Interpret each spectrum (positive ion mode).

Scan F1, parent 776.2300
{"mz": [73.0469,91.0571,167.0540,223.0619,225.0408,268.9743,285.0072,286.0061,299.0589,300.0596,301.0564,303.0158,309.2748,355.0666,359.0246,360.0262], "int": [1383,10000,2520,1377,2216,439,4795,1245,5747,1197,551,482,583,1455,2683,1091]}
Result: Likely siloxane background ion. Estimated probability 0.95. tR 1082 s.

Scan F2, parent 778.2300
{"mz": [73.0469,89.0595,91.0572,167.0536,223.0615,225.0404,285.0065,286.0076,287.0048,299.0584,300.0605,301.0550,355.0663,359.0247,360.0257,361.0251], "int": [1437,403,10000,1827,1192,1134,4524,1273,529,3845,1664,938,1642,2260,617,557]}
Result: Likely siloxane background ion. Estimated probability 0.95. tR 1085 s.

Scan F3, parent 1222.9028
{"mz": [89.0593,95.0851,107.0850,109.1006,117.0905,162.1396,279.8837,307.2598,309.2759,310.2780,469.1617,727.1872,1047.8436,1183.4241,1202.6696], "int": [795,3359,630,637,489,495,499,2007,10000,3923,640,748,723,660,696], "ion": ["","C7H11+","C8H11+","C8H13+","C6H13O2+","","","C20H35O2+","C20H37O2+","","C29H25O6+","","","",""]}
Result: Ion C66H128NO18+, likely [2M+NH4]+ of C33H62O9; structure open. Another ion of the same compound would help confirm this. Estimated probability 0.88. tR 1093 s.

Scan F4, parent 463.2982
{"mz": [57.0702,57.0858,71.0856,72.0437,82.9889,85.1010,91.0571,205.0431,220.8931,343.7494,449.5130,463.2979], "int": [3577,461,3906,509,5488,2605,688,747,754,644,637,10000], "ion": ["C4H9+","","C5H11+","","","C6H13+","","","","","","C25H44NaO6+ precursor"]}
Result: [M+Na]+ of C25H44O6; a weak lead is CCCCCCCCCc1ccc(OCCOCCOCCOCCOCCO)cc1 or something close to it. Another ion of the same compound would help confirm this. Estimated probability 0.50. tR 1102 s.

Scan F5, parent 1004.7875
{"mz": [83.0855,92.0437,309.2754,310.2785], "int": [787,1014,10000,2430], "ion": ["C6H11+","","C20H37O2+",""]}
Result: Ion C56H110NO13+, likely [M+NH4]+ of C56H106O13; structure open. Estimated probability 0.75. tR 1107 s.
Candidates for C56H106O13 [M+NH4]+, with the chance of each: CCCCCCCCC=CCCCCCCCC(=O)OCCOCCOCCOCCOCCOCCOCCOCCOCCOCCOC(=O)CCCCCCCC=CCCCCCCCC (in silico) 0.14; none of these 0.86

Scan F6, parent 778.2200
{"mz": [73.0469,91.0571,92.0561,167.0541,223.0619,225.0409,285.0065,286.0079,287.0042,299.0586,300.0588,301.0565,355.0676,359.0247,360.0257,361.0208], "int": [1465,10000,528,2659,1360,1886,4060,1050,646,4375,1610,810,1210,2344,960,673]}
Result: Likely siloxane background ion. Estimated probability 0.95. tR 1108 s.

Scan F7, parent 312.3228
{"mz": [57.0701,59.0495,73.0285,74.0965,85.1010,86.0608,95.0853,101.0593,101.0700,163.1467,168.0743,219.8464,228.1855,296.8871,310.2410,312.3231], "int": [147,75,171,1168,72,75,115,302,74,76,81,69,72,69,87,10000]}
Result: Ranked ion formulas (unconfirmed): C20H42NO+ 0.68. Top candidate: [M+H]+ of C20H41NO. If C20H42NO+: fragments: 163.1467 C12H19+, 95.0853 C7H11+, 85.1010 C6H13+, 74.0965 C4H12N+, 59.0495 C3H7O+, 57.0701 C4H9+. tR 1109 s.

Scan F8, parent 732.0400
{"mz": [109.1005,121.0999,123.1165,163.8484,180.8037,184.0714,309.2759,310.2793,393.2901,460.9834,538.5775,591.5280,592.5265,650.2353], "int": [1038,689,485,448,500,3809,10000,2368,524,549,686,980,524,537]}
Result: By mass alone: 121.0999 C9H13+, 109.1005 C8H13+. tR 1109 s.

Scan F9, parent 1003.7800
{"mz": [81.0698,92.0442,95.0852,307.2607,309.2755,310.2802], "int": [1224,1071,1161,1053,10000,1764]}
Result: By mass alone: 95.0852 C7H11+, 81.0698 C6H9+. tR 1109 s.

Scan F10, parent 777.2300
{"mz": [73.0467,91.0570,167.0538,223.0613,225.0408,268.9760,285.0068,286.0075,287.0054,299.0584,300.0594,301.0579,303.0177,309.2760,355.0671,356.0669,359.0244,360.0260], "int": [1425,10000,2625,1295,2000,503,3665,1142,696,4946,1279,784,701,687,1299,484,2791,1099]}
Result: Likely siloxane background ion. Estimated probability 0.95. tR 1111 s.

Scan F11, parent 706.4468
{"mz": [83.0853,181.0477,184.0717,209.1151,219.1718,237.1098,238.1125,293.1709,323.1819], "int": [446,587,663,2177,798,10000,663,581,1277], "ion": ["C6H11+","C9H9O4+","","C12H17O3+","C15H23O+","C13H17O4+","","","C18H27O5+"]}
Result: Ion formula probably C39H64NO10+. Estimated probability 0.61. tR 1118 s.

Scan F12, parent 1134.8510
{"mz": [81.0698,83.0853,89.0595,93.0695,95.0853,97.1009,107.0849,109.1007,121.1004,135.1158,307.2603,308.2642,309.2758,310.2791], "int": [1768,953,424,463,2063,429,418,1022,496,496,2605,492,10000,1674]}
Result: By mass alone: 109.1007 C8H13+, 95.0853 C7H11+, 83.0853 C6H11+, 81.0698 C6H9+. tR 1118 s.

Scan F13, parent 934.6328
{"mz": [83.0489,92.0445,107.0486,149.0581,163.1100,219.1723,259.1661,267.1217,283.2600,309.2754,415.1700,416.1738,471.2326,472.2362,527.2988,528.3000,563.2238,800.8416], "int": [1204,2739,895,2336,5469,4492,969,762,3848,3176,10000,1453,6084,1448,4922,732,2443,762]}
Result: By mass alone: 107.0486 C7H7O+, 83.0489 C5H7O+. tR 1122 s.

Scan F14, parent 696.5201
{"mz": [119.0844,133.0846,283.2604,284.2629,309.2758,310.2787,560.2796,615.5965,648.6041], "int": [520,652,10000,1597,6079,1494,410,417,418], "ion": ["C9H11+","C6H13O3+","C18H35O2+","","C20H37O2+","","","",""]}
Result: [M+NH4]+ of C36H70O11; a weak lead is CCCCCCCCC=CCCCCCCCC(=O)OCCOCCOCCOCCOCCOCCOCCOCCOCCO or something close to it. Estimated probability 0.51. tR 1130 s.
Candidates for C36H70O11 [M+NH4]+, with the chance of each: CCCCCCCCC=CCCCCCCCC(=O)OCCOCCOCCOCCOCCOCCOCCOCCOCCO 0.51; none of these 0.49

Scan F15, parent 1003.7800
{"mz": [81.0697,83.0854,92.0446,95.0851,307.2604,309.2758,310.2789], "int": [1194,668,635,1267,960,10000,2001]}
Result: By mass alone: 95.0851 C7H11+, 83.0854 C6H11+, 81.0697 C6H9+. tR 1132 s.

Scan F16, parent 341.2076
{"mz": [57.0703,70.9300,85.0014,119.0845,121.0637,145.0631,177.1261,241.1192,337.3836], "int": [5605,1184,1136,1956,1534,1607,10000,5504,1285], "ion": ["C4H9+","","","C9H11+","C8H9O+","C10H9O+","C12H17O+","",""]}
Result: Ion formula probably C22H29O3+. Estimated probability 0.74. tR 1152 s.

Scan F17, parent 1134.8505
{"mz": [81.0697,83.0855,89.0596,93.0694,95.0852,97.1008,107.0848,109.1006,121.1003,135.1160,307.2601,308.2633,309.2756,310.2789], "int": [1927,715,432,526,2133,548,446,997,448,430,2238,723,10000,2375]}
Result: By mass alone: 109.1006 C8H13+, 97.1008 C7H13+, 95.0852 C7H11+, 93.0694 C7H9+, 83.0855 C6H11+, 81.0697 C6H9+. tR 1153 s.

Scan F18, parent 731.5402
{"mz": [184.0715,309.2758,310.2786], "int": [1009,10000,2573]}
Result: Ranked ion formulas (unconfirmed): C44H75O8+ 0.46. tR 1157 s.

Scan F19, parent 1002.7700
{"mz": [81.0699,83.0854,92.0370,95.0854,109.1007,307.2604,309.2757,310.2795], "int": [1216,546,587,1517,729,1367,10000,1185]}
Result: By mass alone: 109.1007 C8H13+, 95.0854 C7H11+, 83.0854 C6H11+, 81.0699 C6H9+. tR 1158 s.

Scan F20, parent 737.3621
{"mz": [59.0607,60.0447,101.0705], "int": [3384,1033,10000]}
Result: By mass alone: 101.0705 C4H9N2O+, 60.0447 C2H6NO+, 59.0607 C2H7N2+. tR 1159 s.

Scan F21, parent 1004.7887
{"mz": [81.0698,83.0855,92.0370,95.0853,109.1005,307.2610,309.2757,310.2790], "int": [1261,599,748,1199,671,822,10000,2563], "ion": ["C6H9+","C6H11+","","C7H11+","C8H13+","C20H35O2+","C20H37O2+",""]}
Result: Ion C56H110NO13+, likely [M+NH4]+ of C56H106O13; structure open. Estimated probability 0.75. tR 1162 s.
Candidates for C56H106O13 [M+NH4]+, with the chance of each: CCCCCCCCC=CCCCCCCCC(=O)OCCOCCOCCOCCOCCOCCOCCOCCOCCOCCOC(=O)CCCCCCCC=CCCCCCCCC (in silico) 0.14; none of these 0.86

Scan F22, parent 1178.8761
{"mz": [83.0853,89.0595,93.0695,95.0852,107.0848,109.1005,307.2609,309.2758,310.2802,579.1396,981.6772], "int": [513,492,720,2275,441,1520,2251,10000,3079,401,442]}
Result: By mass alone: 109.1005 C8H13+, 95.0852 C7H11+, 93.0695 C7H9+, 83.0853 C6H11+. tR 1162 s.

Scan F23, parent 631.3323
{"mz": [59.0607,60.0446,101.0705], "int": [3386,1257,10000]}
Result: By mass alone: 101.0705 C4H9N2O+, 60.0446 C2H6NO+, 59.0607 C2H7N2+. Ranked ion formulas (unconfirmed): C37H47N2O7+ 0.16. tR 1164 s.

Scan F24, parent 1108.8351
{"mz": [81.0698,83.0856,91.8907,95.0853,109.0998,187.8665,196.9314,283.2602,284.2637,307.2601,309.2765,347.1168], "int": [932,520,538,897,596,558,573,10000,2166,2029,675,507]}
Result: By mass alone: 109.0998 C8H13+, 95.0853 C7H11+, 83.0856 C6H11+, 81.0698 C6H9+. tR 1169 s.

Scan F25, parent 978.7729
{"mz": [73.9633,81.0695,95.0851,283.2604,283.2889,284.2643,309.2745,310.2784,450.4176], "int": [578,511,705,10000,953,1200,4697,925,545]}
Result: By mass alone: 95.0851 C7H11+, 81.0695 C6H9+. tR 1177 s.

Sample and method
Source: Theonella swinhoei
Acquired on: Q Exactive
Study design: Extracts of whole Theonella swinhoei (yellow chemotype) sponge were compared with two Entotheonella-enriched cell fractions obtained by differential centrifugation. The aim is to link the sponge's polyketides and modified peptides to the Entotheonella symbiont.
Strain: yellow chemotype
Title: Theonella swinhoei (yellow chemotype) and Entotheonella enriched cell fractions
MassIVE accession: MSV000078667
